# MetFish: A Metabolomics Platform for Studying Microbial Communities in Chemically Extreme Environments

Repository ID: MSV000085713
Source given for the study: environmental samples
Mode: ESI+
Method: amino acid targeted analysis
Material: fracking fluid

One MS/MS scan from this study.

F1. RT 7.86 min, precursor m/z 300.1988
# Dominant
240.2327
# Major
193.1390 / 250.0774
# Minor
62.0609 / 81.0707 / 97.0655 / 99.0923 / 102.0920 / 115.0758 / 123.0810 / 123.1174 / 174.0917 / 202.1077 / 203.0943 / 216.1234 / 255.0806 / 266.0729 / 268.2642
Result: Tentative formulas, best first: C16H30NO2S+ (score 0.67, explains 52%). Top candidate: [M+H]+ of C16H29NO2S. Assuming C16H30NO2S+: peaks explained: 240.2327 C15H30NO+, 123.1174 C9H15+, 123.0810 C8H11O+, 115.0758 C6H11O2+, 102.0920 C5H12NO+, 97.0655 C6H9O+, 81.0707 C6H9+, 62.0609 C2H8NO+.
